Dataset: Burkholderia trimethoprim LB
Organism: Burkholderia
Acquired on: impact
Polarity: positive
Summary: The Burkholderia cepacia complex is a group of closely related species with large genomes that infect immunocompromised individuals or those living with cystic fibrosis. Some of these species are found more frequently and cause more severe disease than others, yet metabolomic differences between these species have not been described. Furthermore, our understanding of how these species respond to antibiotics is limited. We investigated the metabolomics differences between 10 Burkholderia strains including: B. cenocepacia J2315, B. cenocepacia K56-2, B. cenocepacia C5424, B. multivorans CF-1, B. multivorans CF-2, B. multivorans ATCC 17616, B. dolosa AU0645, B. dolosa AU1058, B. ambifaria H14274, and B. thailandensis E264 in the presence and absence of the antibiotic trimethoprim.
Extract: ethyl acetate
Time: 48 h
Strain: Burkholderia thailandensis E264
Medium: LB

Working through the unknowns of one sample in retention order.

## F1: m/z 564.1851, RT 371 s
107.0486 45 C7H7O+
140.1064 20 C8H14NO+
158.1170 23 C8H16NO2+
162.0907 29 C10H12NO+
196.0785 24 C10H14NOS+
227.1385 29 C11H19N2O3+
288.0719 27
546.1758 78
547.1780 21
564.1861 100 C23H38N3O7S3+ (precursor)
Annotation?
C23H38N3O7S3+; most likely C23H37N3O7S3 as [M+H]+. No structure assigned. Class: Peptidomimetics. (p = 0.98)

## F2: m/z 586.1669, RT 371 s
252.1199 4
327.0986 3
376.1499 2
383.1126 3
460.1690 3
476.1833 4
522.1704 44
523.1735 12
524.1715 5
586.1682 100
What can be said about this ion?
Ion formula C23H37N3NaO7S3+; adduct and structure open. Another ion of the same compound would help confirm this.

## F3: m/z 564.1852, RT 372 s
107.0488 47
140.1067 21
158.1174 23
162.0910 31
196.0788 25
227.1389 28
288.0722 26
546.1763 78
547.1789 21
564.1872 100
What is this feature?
Mass differences fit H2O to 546.1763. Fragments with one fitting formula: 140.1067 C8H14NO+, 107.0488 C7H7O+.

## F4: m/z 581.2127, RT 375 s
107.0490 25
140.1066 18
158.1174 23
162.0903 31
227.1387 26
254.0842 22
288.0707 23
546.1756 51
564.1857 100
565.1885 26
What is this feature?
Mass differences fit NH3 to 564.1857, H2O + NH3 to 546.1756. Fragments with one fitting formula: 158.1174 C8H16NO2+, 140.1066 C8H14NO+, 107.0490 C7H7O+.

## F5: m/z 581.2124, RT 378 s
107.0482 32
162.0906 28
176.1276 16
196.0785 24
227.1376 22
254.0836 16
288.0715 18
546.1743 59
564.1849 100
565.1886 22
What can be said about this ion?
Mass differences fit NH3 to 564.1849, H2O + NH3 to 546.1743. Formula candidates: C27H37N2O10S+ (83% of fragment height).

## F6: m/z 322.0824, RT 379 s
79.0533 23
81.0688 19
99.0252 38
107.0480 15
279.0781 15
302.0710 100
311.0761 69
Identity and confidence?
Mass differences fit HNCO to 279.0781. Fragments with one fitting formula: 81.0688 C6H9+, 79.0533 C6H7+.

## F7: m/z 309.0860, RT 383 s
180.0810 6
205.0751 6 C14H9N2+ (C3H4O4 lost)
206.0839 26
207.0891 16
235.0855 10 C15H11N2O+ (C2H2O3 lost)
263.0808 100 C16H11N2O2+ (CH2O2 lost)
264.0831 15
291.0762 35
294.2068 6
309.0863 69 C17H13N2O4+ (precursor)
Identity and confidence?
[M+H]+ of C17H12N2O4, probably Flazin, O=C(O)c1cc2c([nH]c3ccccc32)c(-c2ccc(CO)o2)n1. Class: Harmala alkaloids. (p = 0.80).
Chance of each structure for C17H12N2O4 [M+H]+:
- Flazin, O=C(O)c1cc2c([nH]c3ccccc32)c(-c2ccc(CO)o2)n1 (80%)
- none of these (20%)

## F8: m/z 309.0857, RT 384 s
180.0800 5 C13H10N+ (C4H3NO4 lost)
205.0763 7
206.0833 26 C14H10N2+•
207.0898 12 C14H11N2+ (C3H2O4 lost)
235.0872 10
263.0810 100 C16H11N2O2+ (CH2O2 lost)
264.0847 17
291.0767 24
292.0776 6
309.0871 74 C17H13N2O4+ (precursor)
What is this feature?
C17H13N2O4+; most likely C17H12N2O4 as [M+H]+. No structure assigned. A better scan would help confirm this. (p = 0.73).
Chance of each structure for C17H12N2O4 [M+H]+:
- Flazin, O=C(O)c1cc2c([nH]c3ccccc32)c(-c2ccc(CO)o2)n1 (34%)
- Chaetominedione, O=c1[nH]c(=O)c(-c2ccc(CO)o2)c2[nH]c3ccccc3cc1-2 (7%)
- O=C1c2ccncc2-c2[nH]c(=O)c3cc(CO)c(CO)cc3c21 (5%)
- O=C1c2ncccc2-c2[nH]c(=O)c3cc(CO)c(CO)cc3c21 (4%)
- none of these (50%)

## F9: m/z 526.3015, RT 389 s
70.0649 17 C4H8N+
144.0796 17 C10H10N+
158.0832 22 C10H10N2+•
171.0910 70 C11H11N2+
181.0964 21 C9H13N2O2+
215.1390 40
227.1532 48 C15H19N2+
312.1702 28
395.2287 18 C22H29N5O2+•
526.3019 100 C28H40N5O5+ (precursor)
Annotation?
Tentative composition C28H40N5O5+. (p = 0.66).
Chance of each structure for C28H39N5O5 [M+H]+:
- CC(C)CC1NC(C(=O)NCC(=O)N2CCCC2C(=O)NC(C(=O)O)C(C)C)Cc2c[nH]c3cccc1c23 (in silico) (11%)
- none of these (89%)

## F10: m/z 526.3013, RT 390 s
70.0647 27 C4H8N+
144.0803 25 C10H10N+
158.0833 38 C10H10N2+•
171.0914 86 C11H11N2+
181.0971 33 C9H13N2O2+
215.1386 47 C10H19N2O3+
227.1538 70 C15H19N2+
312.1699 29 C18H22N3O2+
395.2285 18 C22H29N5O2+•
526.3021 100 C28H40N5O5+ (precursor)
Annotation?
Tentative composition C28H40N5O5+. (p = 0.66).
Chance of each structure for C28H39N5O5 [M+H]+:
- CC(C)CC1NC(C(=O)NCC(=O)N2CCCC2C(=O)NC(C(=O)O)C(C)C)Cc2c[nH]c3cccc1c23 (in silico) (11%)
- none of these (89%)

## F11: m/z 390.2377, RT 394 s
105.0696 10 C8H9+
120.0802 33 C8H10N+
132.0801 78 C9H10N+
188.1426 100 C13H18N+
189.1453 14
231.1484 14 C14H19N2O+ (C7H13NO3 lost)
245.1644 10 C15H21N2O+ (C6H11NO3 lost)
273.1582 20 C16H21N2O2+ (C5H11NO2 lost)
277.1544 41 C15H21N2O3+ (C6H11NO lost)
390.2381 68 C21H32N3O4+ (precursor)
What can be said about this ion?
Tentative composition C21H32N3O4+. (p = 0.78)

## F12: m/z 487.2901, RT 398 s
70.0645 29 C4H8N+
132.0800 60 C9H10N+
188.1422 79 C13H18N+
215.1383 99 C10H19N2O3+
216.1410 15
229.1331 34 C14H17N2O+
245.1634 39 C15H21N2O+
273.1594 28 C16H21N2O2+
374.2067 16
487.2906 100 C26H39N4O5+ (precursor)
Which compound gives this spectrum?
C26H39N4O5+; most likely C26H38N4O5 as [M+H]+. No structure assigned. (p = 0.77)

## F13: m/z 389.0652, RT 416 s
86.0592 54 C4H8NO+
114.0543 100 C5H8NO2+
150.0542 8 C8H8NO2+
176.0461 31 C7H11ClNO2+
195.0199 7 C10H8ClO2+ (C6H11ClN2O3 lost)
223.0145 9 C11H8ClO3+ (C5H11ClN2O2 lost)
258.9918 24 C11H9Cl2O3+ (C5H10N2O2 lost)
260.9898 8
276.0179 31 C11H12Cl2NO3+ (C5H7NO2 lost)
278.0147 18
Identity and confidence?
C16H19Cl2N2O5+; most likely C16H18Cl2N2O5 as [M+H]+. No structure assigned. (p = 0.77)

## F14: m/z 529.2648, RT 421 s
70.0645 5 C4H8N+
130.0641 13 C9H8N+
227.1177 100
228.1203 17
229.1543 21 C11H21N2O3+
255.1124 77 C15H15N2O2+
256.1153 11
283.1071 49 C16H15N2O3+
284.1099 11
380.1612 20
What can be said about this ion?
Tentative composition C27H37N4O7+. Another ion of the same compound would help confirm this. (p = 0.51)

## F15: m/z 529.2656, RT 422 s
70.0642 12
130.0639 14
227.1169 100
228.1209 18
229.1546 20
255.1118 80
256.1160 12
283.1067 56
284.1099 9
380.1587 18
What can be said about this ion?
Fragments with one fitting formula: 130.0639 C9H8N+, 70.0642 C4H8N+.

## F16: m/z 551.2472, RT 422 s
138.0514 5 C5H9NNaO2+
251.1361 10 C11H20N2NaO3+
305.0891 9
323.0990 6 C16H16N2NaO4+
420.1534 9
438.1623 17
551.2465 100 C27H36N4NaO7+ (precursor)
Annotation?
C27H36N4NaO7+; most likely C27H36N4O7 as [M+Na]+. No structure assigned. A better scan would help confirm this. (p = 0.79)

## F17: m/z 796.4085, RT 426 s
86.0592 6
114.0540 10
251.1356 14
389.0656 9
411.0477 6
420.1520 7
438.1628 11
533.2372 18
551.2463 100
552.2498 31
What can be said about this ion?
Fragments with one fitting formula: 114.0540 C5H8NO2+, 86.0592 C4H8NO+.

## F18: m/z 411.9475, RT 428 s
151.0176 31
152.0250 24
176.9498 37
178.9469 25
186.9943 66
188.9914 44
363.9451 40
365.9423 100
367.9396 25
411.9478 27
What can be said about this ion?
Mass differences fit CH2O2 to 365.9423, CH4S to 363.9451.

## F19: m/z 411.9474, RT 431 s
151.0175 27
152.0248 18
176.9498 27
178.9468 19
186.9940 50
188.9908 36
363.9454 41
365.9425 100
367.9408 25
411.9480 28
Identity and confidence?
Mass differences fit CH2O2 to 365.9425, CH4S to 363.9454.

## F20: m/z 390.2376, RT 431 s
105.0690 11 C8H9+
114.0543 16 C5H8NO2+
120.0799 37 C8H10N+
132.0801 72 C9H10N+
188.1425 100 C13H18N+
189.1469 14
231.1487 11 C14H19N2O+ (C7H13NO3 lost)
273.1585 30 C16H21N2O2+ (C5H11NO2 lost)
277.1539 61 C15H21N2O3+ (C6H11NO lost)
390.2377 91 C21H32N3O4+ (precursor)
Identity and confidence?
Tentative composition C21H32N3O4+. A better scan would help confirm this. (p = 0.70)

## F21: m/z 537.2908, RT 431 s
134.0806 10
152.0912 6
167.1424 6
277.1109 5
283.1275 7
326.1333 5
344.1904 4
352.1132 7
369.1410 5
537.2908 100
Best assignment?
Fragments with one fitting formula: 167.1424 C11H19O+, 134.0806 C5H12NO3+.

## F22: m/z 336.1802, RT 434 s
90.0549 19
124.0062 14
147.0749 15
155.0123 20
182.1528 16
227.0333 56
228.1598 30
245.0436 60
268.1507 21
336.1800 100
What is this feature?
Fragments with one fitting formula: 90.0549 C3H8NO2+.

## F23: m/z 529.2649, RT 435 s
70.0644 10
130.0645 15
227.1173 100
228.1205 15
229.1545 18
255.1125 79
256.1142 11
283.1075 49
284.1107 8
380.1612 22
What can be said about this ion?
Fragments with one fitting formula: 130.0645 C9H8N+, 70.0644 C4H8N+.

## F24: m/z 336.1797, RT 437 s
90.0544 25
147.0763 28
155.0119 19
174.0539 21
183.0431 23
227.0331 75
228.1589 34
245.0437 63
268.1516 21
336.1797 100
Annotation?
Fragments with one fitting formula: 90.0544 C3H8NO2+.

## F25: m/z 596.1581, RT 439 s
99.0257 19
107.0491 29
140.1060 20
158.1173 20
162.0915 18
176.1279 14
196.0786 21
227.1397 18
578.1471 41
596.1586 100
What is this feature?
Mass differences fit H2O to 578.1471. Fragments with one fitting formula: 158.1173 C8H16NO2+, 140.1060 C8H14NO+, 107.0491 C7H7O+.

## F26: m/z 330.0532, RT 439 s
111.9848 14 C4H2NOS+
116.0488 4 C8H6N+
141.0110 21 C5H5N2OS+ (C10H7NO3 lost)
144.0436 100 C9H6NO+ (C6H6N2O3S lost)
145.0469 11
187.0165 8
255.0226 5
273.0325 5 C13H9N2O3S+ (C2H3NO lost)
284.0486 13
330.0537 26 C15H12N3O4S+ (precursor)
Which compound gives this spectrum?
[M+H]+ of C15H11N3O4S, probably Indolokine A3, O=C(O)CNC(=O)c1csc(C(=O)c2c[nH]c3ccccc23)n1. Class: Carboxylic acids and derivatives. (p = 0.79).
Chance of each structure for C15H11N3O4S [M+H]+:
- Indolokine A3, O=C(O)CNC(=O)c1csc(C(=O)c2c[nH]c3ccccc23)n1 (79%)
- none of these (21%)

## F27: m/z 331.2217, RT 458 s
104.0698 42 C4H10NO2+
115.0862 10 C5H11N2O+
153.1265 19 C10H17O+ (C6H14N2O4 lost)
161.0910 31 C6H13N2O3+ (C10H18O2 lost)
182.1536 15 C11H20NO+ (C5H11NO4 lost)
200.1639 19 C11H22NO2+ (C5H9NO3 lost)
210.1491 10
228.1591 100 C12H22NO3+ (C4H9NO2 lost)
229.1625 11
331.2194 6 C16H31N2O5+ (precursor)
Annotation?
Tentative composition C16H31N2O5+. (p = 0.69).
Chance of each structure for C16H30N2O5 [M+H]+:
- CCCCCCCC(O)CC(=O)NCC(=O)NC(CC)C(=O)O (in silico) (12%)
- none of these (88%)

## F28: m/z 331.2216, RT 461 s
104.0700 54 C4H10NO2+
115.0865 12 C5H11N2O+
135.1154 9 C10H15+ (C6H16N2O5 lost)
153.1271 21 C10H17O+ (C6H14N2O4 lost)
161.0917 28 C6H13N2O3+ (C10H18O2 lost)
182.1541 15
200.1639 18 C11H22NO2+ (C5H9NO3 lost)
210.1478 11 C12H20NO2+ (C4H11NO3 lost)
228.1588 100 C12H22NO3+ (C4H9NO2 lost)
229.1624 16
Annotation?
Tentative composition C16H31N2O5+. (p = 0.69).
Chance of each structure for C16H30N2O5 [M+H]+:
- CCCCCCCC(O)CC(=O)NCC(=O)NC(CC)C(=O)O (in silico) (12%)
- none of these (88%)

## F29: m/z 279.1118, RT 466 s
92.0491 10 C6H6N+ (C11H9NO2 lost)
120.0435 100 C7H6NO+ (C10H9NO lost)
121.0470 6
130.0649 5 C9H8N+ (C8H7NO2 lost)
158.0596 7 C10H8NO+ (C7H7NO lost)
176.0710 7
223.0849 5 C14H11N2O+ (C3H4O lost)
279.1130 41 C17H15N2O2+ (precursor)
Best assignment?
C17H15N2O2+; most likely C17H14N2O2 as [M+H]+. No structure assigned. (p = 0.86)

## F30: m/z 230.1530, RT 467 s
117.0697 2 C9H9+ (C6H11NO lost)
130.0651 3 C9H8N+ (C6H12O lost)
144.0806 10 C10H10N+ (C5H10O lost)
172.0770 2
173.0833 46 C11H11NO+•
174.0864 6
186.0911 3 C12H12NO+ (C3H8 lost)
230.1534 100 C15H20NO+ (precursor)
What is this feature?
Tentatively 3-Methyl-2-pentyl-1H-quinolin-4-one, CCCCCc1[nH]c2ccccc2c(=O)c1C (C15H19NO, [M+H]+). Class: Quinolines and derivatives. (p = 0.61).
Chance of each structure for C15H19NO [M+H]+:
- 3-Methyl-2-pentyl-1H-quinolin-4-one, CCCCCc1[nH]c2ccccc2c(=O)c1C (61%)
- 1-Methyl-2-pentyl-4(1H)-quinolinone, CCCCCc1cc(=O)c2ccccc2n1C (4%)
- 2-methyl-3-pentyl-1H-quinolin-4-one, CCCCCc1c(C)[nH]c2ccccc2c1=O (4%)
- none of these (31%)
